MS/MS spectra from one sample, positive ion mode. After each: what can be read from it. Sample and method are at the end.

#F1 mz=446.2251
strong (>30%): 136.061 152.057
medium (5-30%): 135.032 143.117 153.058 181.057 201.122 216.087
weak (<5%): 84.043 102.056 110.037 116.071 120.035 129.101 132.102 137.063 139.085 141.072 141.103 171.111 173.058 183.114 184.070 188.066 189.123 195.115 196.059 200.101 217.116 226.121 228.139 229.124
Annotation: Best ion formula, uncertain: C18H32N5O8+. The call may need more than this one scan. It comes off at 2.5 min.
Peak formulas, by exact mass: 228.139: C15H18NO+; 201.122: C9H17N2O3+; 152.057: C5H6N5O+; 143.117: C7H15N2O+; 132.102: C6H14NO2+; 84.043: C4H6NO+

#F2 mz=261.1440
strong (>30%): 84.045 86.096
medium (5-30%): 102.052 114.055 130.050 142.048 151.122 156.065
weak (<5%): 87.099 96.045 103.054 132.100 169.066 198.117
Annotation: [M+H]+ of C11H20N2O5; probably gamma-Glutamylleucine, CC(C)CC(NC(=O)CCC(N)C(=O)O)C(=O)O or a near isomer. Likely class: Carboxylic acids and derivatives. It comes off at 2.3 min.
Possible structures for C11H20N2O5 [M+H]+ (probability): 46% gamma-Glutamylleucine, CC(C)CC(NC(=O)CCC(N)C(=O)O)C(=O)O; 5% gamma-Glu-Ile, CCC(C)C(NC(=O)CCC(N)C(=O)O)C(=O)O; 4% CC(C)CC(NC(CCC(N)=O)C(=O)O)C(=O)O; 3% Glu-Leu, CC(C)CC(NC(=O)C(N)CCC(=O)O)C(=O)O; 42% not listed
Peak formulas, by exact mass: 156.065: C7H10NO3+ (loss of C4H11NO2); 151.122: C9H15N2+ (loss of C2H6O5); 142.048: C6H8NO3+ (loss of C5H13NO2); 130.050: C5H8NO3+ (loss of C6H13NO2); 114.055: C5H8NO2+ (loss of C6H13NO3); 96.045: C5H6NO+ (loss of C6H15NO4); 86.096: C5H12N+ (loss of C6H9NO5); 84.045: C4H6NO+ (loss of C7H15NO4)

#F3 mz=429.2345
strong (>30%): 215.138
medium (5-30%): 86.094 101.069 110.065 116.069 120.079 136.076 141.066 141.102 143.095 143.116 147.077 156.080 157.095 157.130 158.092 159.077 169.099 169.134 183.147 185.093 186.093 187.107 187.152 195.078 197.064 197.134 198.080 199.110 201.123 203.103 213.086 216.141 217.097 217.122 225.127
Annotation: Best ion formula, uncertain: C19H33N4O7+. This scan alone may not settle the call. It comes off at 2.7 min.
Peak formulas, by exact mass: 225.127: C16H17O+; 217.122: C14H17O2+; 217.097: C12H13N2O2+; 215.138: C10H19N2O3+; 213.086: C9H13N2O4+; 203.103: C8H15N2O4+; 201.123: C9H17N2O3+; 197.134: C15H17+; 187.107: C8H15N2O3+; 186.093: C12H12NO+; 185.093: C8H13N2O3+; 183.147: C10H19N2O+; 169.134: C9H17N2O+; 169.099: C8H13N2O2+; 159.077: C6H11N2O3+; 158.092: C6H12N3O2+; 157.095: C7H13N2O2+; 156.080: C11H10N+; 147.077: C5H11N2O3+; 143.116: C7H15N2O+; 141.102: C7H13N2O+; 141.066: C6H9N2O2+; 136.076: C8H10NO+; 120.079: C8H10N+; 101.069: C4H9N2O+

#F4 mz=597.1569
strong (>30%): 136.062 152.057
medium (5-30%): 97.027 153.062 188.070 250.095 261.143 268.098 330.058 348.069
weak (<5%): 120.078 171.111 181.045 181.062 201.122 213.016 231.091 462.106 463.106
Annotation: [M+H]+ of C20H25N10O10P; a weak lead is Nc1ncnc2c1ncn2C1OC(COP(=O)(O)OC2C(CO)OC(n3cnc4c(N)ncnc43)C2O)C(O)C1O or something close to it. Likely class: Purine nucleotides. It comes off at 2.3 min.
Possible structures for C20H25N10O10P [M+H]+ (probability): 31% Nc1ncnc2c1ncn2C1OC(COP(=O)(O)OC2C(CO)OC(n3cnc4c(N)ncnc43)C2O)C(O)C1O; 10% Nc1ncnc2c1ncn2C1OC(COP(=O)(O)OC2C(O)C(CO)OC2n2cnc3c(N)ncnc32)C(O)C1O; 4% Nc1ncnc2c1ncn2C1OC(COP(=O)(O)OCC2OC(n3cnc4c(N)ncnc43)C(O)C2O)C(O)C1O; 4% COC1OC(n2cnc3c(N)ncnc32)C(O)C1OP(=O)(O)OCC1OC(n2cnc3c(N)ncnc32)C(O)C1O; 51% not listed

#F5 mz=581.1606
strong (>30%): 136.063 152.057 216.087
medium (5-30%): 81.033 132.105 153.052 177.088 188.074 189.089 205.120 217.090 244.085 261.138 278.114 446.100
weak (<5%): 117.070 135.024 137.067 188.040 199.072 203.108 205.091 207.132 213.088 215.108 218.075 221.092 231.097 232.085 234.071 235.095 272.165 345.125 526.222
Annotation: Best ion formula, uncertain: C20H26N10O9P+. It comes off at 2.3 min.
Possible structures for C20H25N10O9P [M+H]+ (probability): 34% Nc1nc2c(ncn2C2CC(O)C(COP(=O)(O)OC3CC(n4cnc5c(N)ncnc54)OC3CO)O2)c(=O)[nH]1; 5% Nc1nc2c(ncn2C2CC(OP(=O)(O)OCC3OC(n4cnc5c(N)ncnc54)CC3O)C(CO)O2)c(=O)[nH]1; 4% Nc1ncc2ncn(C3CC(OP(=O)(O)OCC4OC(n5cnc6c(=O)[nH]c(N)nc65)CC4O)C(CO)O3)c2n1; 57% not listed
Peak formulas, by exact mass: 81.033: C5H5O+

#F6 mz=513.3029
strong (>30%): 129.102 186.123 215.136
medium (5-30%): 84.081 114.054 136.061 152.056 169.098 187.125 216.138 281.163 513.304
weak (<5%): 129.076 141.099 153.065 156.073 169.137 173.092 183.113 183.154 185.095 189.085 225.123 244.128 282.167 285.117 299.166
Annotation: Ion C23H41N6O7+, likely [M+H]+ of C23H40N6O7; structure open. It comes off at 2.5 min.
Possible structures for C23H40N6O7 [M+H]+ (probability): 13% CC(=O)NC(C)C(=O)NCC(=O)NC(CCCCN)C(=O)N1CCCC1C(=O)NC(C(=O)O)C(C)C (in silico); 87% not listed
Peak formulas, by exact mass: 513.304: C23H41N6O7+ (precursor); 186.123: C8H16N3O2+; 169.098: C8H13N2O2+; 129.102: C6H13N2O+; 129.076: C4H9N4O+; 114.054: C5H8NO2+; 84.081: C5H10N+

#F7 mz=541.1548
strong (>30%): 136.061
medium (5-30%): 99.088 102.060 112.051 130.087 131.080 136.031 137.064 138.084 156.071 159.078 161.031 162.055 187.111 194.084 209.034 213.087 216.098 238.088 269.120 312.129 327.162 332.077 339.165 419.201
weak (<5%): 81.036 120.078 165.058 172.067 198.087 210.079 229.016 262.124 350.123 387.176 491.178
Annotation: Best ion formula, uncertain: C19H26N8O9P+. It comes off at 2.1 min.
Possible structures for C19H25N8O9P [M+H]+ (probability): 39% dCpdA, N=c1ccn(C2CC(OP(=O)(O)OCC3OC(n4cnc5c(N)ncnc54)CC3O)C(CO)O2)c(O)n1; 6% dApdC, Nc1ccn(C2CC(O)C(COP(=O)(O)OC3CC(n4cnc5c(N)ncnc54)OC3CO)O2)c(=O)n1; 55% not listed
Peak formulas, by exact mass: 130.087: C6H12NO2+

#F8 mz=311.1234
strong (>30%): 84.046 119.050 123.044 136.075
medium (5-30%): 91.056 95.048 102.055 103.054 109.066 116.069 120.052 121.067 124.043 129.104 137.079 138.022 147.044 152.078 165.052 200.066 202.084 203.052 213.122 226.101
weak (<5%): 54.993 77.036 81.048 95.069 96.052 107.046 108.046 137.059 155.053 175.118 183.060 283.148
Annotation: [M+H]+ of C14H18N2O6, probably Glutamyltyrosine, NC(CCC(=O)NC(Cc1ccc(O)cc1)C(=O)O)C(=O)O. Likely class: Carboxylic acids and derivatives. It comes off at 1.5 min.
Possible structures for C14H18N2O6 [M+H]+ (probability): 89% Glutamyltyrosine, NC(CCC(=O)NC(Cc1ccc(O)cc1)C(=O)O)C(=O)O; 11% not listed
Peak formulas, by exact mass: 213.122: C10H17N2O3+ (loss of C4H2O3); 183.060: C4H11N2O6+ (loss of C10H8); 165.052: C4H9N2O5+ (loss of C10H10O); 155.053: C4H11O6+ (loss of C10H8N2); 147.044: C9H7O2+ (loss of C5H12N2O4); 137.059: C8H9O2+ (loss of C6H10N2O4); 136.075: C8H10NO+ tyrosine immonium; 129.104: C6H13N2O+ (loss of C8H6O5); 123.044: C7H7O2+ (loss of C7H12N2O4); 119.050: C8H7O+ (loss of C6H12N2O5); 116.069: C5H10NO2+ (loss of C9H9NO4); 109.066: C7H9O+ (*Cc1ccc(O)cc1); 107.046: C2H7N2O3+; 103.054: C8H7+; 102.055: C4H8NO2+ (*CCC(N)C(=O)O); 95.048: C6H7O+ (*c1ccc(O)cc1); 91.056: C7H7+ benzyl/tropylium; 84.046: C4H6NO+

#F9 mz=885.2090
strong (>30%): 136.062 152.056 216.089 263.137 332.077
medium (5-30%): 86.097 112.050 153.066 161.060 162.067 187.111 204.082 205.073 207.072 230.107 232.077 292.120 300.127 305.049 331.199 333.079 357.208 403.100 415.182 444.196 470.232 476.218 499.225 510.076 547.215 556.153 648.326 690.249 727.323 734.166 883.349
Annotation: Best ion formula, uncertain: C30H39N12O16P2+. It comes off at 2.6 min.
Possible structures for C30H38N12O16P2 [M+H]+ (probability): 34% Cc1cn(C2CC(OP(=O)(O)OCC3OC(n4cnc5c(N)ncnc54)CC3OP(=O)(O)OCC3OC(n4cnc5c(=O)[nH]c(N)nc54)CC3O)C(CO)O2)c(=O)[nH]c1=O; 11% Cc1cn(C2CC(O)C(COP(=O)(O)OC3CC(n4cnc5c(=O)[nH]c(N)nc54)OC3COP(=O)(O)OC3CC(n4cnc5c(N)ncnc54)OC3CO)O2)c(=O)[nH]c1=O; 9% Cc1cn(C2CC(OP(=O)(O)OCC3OC(n4cnc5c(=O)[nH]c(N)nc54)CC3OP(=O)(O)OCC3OC(n4cnc5c(N)ncnc54)CC3O)C(CO)O2)c(=O)[nH]c1=O; 46% not listed
Peak formulas, by exact mass: 112.050: C4H6N3O+; 86.097: C5H12N+

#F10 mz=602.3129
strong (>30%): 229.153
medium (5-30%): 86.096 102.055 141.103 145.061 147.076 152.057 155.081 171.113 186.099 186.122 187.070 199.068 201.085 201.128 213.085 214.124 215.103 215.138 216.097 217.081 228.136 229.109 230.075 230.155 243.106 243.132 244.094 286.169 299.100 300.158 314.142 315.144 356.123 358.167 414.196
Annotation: Ion C25H44N7O10+, likely [M+H]+ of C25H43N7O10; structure open. This scan alone may not settle the call. It comes off at 2.9 min.
Peak formulas, by exact mass: 356.123: C13H18N5O7+; 229.153: C11H21N2O3+; 215.138: C10H19N2O3+; 213.085: C9H13N2O4+; 201.128: C14H17O+; 187.070: C7H11N2O4+; 186.099: C6H12N5O2+; 171.113: C8H15N2O2+; 155.081: C7H11N2O2+; 147.076: C5H11N2O3+; 145.061: C5H9N2O3+; 141.103: C7H13N2O+; 102.055: C4H8NO2+; 86.096: C5H12N+

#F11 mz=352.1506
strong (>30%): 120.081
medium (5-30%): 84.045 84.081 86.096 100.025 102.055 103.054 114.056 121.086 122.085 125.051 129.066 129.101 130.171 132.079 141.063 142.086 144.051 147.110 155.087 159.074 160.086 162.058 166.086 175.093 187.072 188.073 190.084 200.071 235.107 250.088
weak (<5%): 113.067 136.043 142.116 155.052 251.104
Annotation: Best ion formula, uncertain: C16H22N3O6+. It comes off at 2.7 min.
Possible structures for C16H21N3O6 [M+H]+ (probability): 23% Glu-Gly-Phe, NC(CCC(=O)O)C(=O)NCC(=O)NC(Cc1ccccc1)C(=O)O; 8% Gly-Glu-Phe, NCC(=O)NC(CCC(=O)O)C(=O)NC(Cc1ccccc1)C(=O)O; 5% Asp-Ala-Phe, CC(NC(=O)C(N)CC(=O)O)C(=O)NC(Cc1ccccc1)C(=O)O; 4% Ala-Asp-Phe, CC(N)C(=O)NC(CC(=O)O)C(=O)NC(Cc1ccccc1)C(=O)O; 60% not listed
Peak formulas, by exact mass: 251.104: C12H15N2O4+ (loss of C4H7NO2); 235.107: C12H15N2O3+ (loss of C4H7NO3); 200.071: C12H10NO2+ (loss of C4H12N2O4); 187.072: C7H11N2O4+ (loss of C9H11NO2); 166.086: C9H12NO2+ (loss of C7H10N2O4); 160.086: C9H10N3+ (loss of C7H12O6); 155.087: C12H11+ (loss of C4H11N3O6); 142.086: C7H12NO2+; 132.079: C9H10N+; 129.101: C6H13N2O+; 129.066: C5H9N2O2+; 120.081: C8H10N+; 114.056: C5H8NO2+; 103.054: C8H7+; 102.055: C4H8NO2+; 86.096: C5H12N+; 84.081: C5H10N+; 84.045: C4H6NO+

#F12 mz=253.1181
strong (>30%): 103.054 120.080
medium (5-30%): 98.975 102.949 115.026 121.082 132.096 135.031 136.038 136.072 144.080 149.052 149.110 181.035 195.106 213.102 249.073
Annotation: [M+H]+ of C12H16N2O4; a weak lead is H-Phe-Ser-OH, NC(Cc1ccccc1)C(=O)NC(CO)C(=O)O or something close to it. Likely class: Carboxylic acids and derivatives. It comes off at 1.8 min.
Possible structures for C12H16N2O4 [M+H]+ (probability): 60% H-Phe-Ser-OH, NC(Cc1ccccc1)C(=O)NC(CO)C(=O)O; 40% not listed
Peak formulas, by exact mass: 144.080: C10H10N+ (loss of C2H7NO4); 136.038: C7H6NO2+ (loss of C5H11NO2); 120.080: C8H10N+ (loss of C4H7NO4); 103.054: C8H7+ (loss of C4H10N2O4)

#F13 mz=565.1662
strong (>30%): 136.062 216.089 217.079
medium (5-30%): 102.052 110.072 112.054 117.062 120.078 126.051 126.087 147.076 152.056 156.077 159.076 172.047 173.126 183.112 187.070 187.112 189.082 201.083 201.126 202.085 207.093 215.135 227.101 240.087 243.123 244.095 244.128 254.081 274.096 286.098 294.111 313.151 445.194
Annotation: Ion C20H26N10O8P+, likely [M+H]+ of C20H25N10O8P; structure open. Likely class: Purine nucleotides. This scan alone may not settle the call. It comes off at 2.5 min.
Possible structures for C20H25N10O8P [M+H]+ (probability): 21% dApdA, Nc1ncnc2c1ncn2C1CC(O)C(COP(=O)(O)OC2CC(n3cnc4c(N)ncnc43)OC2CO)O1; 16% Nc1ncnc2c1ncn2C1CC(O)C(COP(=O)(O)OCC2OC(n3cnc4c(N)ncnc43)CC2O)O1; 63% not listed
Peak formulas, by exact mass: 159.076: C6H11N2O3+; 147.076: C5H11N2O3+

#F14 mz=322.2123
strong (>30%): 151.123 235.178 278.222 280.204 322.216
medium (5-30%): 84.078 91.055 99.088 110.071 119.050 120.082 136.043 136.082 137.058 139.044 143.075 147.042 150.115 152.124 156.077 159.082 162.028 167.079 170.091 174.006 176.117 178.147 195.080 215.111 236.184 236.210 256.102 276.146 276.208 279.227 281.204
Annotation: Best ion formula, uncertain: C17H28N3O3+. This scan alone may not settle the call. It comes off at 2.8 min.
Peak formulas, by exact mass: 322.216: C17H28N3O3+ (precursor); 280.204: C15H26N3O2+ (loss of C2H2O); 278.222: C16H28N3O+ (loss of CO2); 276.208: C16H26N3O+ (loss of CH2O2); 236.210: C14H26N3+ (loss of C3H2O3); 235.178: C14H23N2O+ (loss of C3H5NO2); 176.117: C10H14N3+ (loss of C7H14O3); 170.091: C7H12N3O2+ (loss of C10H16O); 162.028: C7H4N3O2+ (loss of C10H24O); 159.082: C11H11O+ (loss of C6H17N3O2); 156.077: C6H10N3O2+ (loss of C11H18O); 151.123: C9H15N2+ (loss of C8H13NO3); 137.058: C8H9O2+ (loss of C9H19N3O); 120.082: C8H10N+; 119.050: C8H7O+; 110.071: C5H8N3+; 91.055: C7H7+

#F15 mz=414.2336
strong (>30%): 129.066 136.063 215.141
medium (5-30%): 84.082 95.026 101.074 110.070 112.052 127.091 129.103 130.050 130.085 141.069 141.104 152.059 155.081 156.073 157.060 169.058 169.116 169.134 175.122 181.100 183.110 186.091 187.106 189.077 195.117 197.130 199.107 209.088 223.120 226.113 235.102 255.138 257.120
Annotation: Ion C18H32N5O6+, likely [M+H]+ of C18H31N5O6; structure open. This scan alone may not settle the call. It comes off at 2.5 min.
Possible structures for C18H31N5O6 [M+H]+ (probability): 6% CC(C)CC(NC(=O)C(C)N)C(=O)NC(CC(N)=O)C(=O)N1CCCC1C(=O)O (in silico); 4% CCC(C)C(NC(=O)C(C)N)C(=O)NC(CC(N)=O)C(=O)N1CCCC1C(=O)O (in silico); 90% not listed
Peak formulas, by exact mass: 235.102: C7H15N4O5+ (loss of C11H17NO); 226.113: C5H16N5O5+ (loss of C13H16O); 209.088: C5H13N4O5+; 199.107: C9H15N2O3+; 197.130: C10H17N2O2+; 195.117: C15H15+; 186.091: C12H12NO+; 183.110: C4H15N4O4+; 181.100: C14H13+; 175.122: C11H15N2+; 169.134: C9H17N2O+; 157.060: C6H9N2O3+; 155.081: C7H11N2O2+; 141.069: C11H9+; 130.085: C6H12NO2+; 130.050: C5H8NO3+; 129.103: C6H13N2O+; 129.066: C5H9N2O2+; 110.070: C5H8N3+; 84.082: C5H10N+

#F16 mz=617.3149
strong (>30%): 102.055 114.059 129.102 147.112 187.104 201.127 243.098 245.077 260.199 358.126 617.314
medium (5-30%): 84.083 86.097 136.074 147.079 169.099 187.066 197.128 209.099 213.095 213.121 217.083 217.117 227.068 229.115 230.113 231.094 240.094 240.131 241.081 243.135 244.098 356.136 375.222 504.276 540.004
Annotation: Ion C26H45N6O11+, likely [M+H]+ of C26H44N6O11; structure open. This scan alone may not settle the call. It comes off at 2.8 min.
Peak formulas, by exact mass: 617.314: C26H45N6O11+ (precursor); 358.126: C14H20N3O8+; 356.136: C16H22NO8+; 244.098: C14H14NO3+; 240.094: C5H14N5O6+; 230.113: C9H16N3O4+; 229.115: C5H17N4O6+; 201.127: C14H17O+; 197.128: C10H17N2O2+; 169.099: C8H13N2O2+; 147.112: C6H15N2O2+; 129.102: C6H13N2O+; 102.055: C4H8NO2+; 86.097: C5H12N+

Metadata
Species: Mus musculus
Mass spectrometer: maXis
Health: healthy
Extract: methanol-water (7:3)
Method: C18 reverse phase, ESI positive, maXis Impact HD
Treatment: gavage of phenylalanocholic, leucocholic and tyrosocholic acid mix
Background: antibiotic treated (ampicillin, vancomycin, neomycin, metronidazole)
Material: jejunum
Title: Antibiotic Mice All Tissue
Accession: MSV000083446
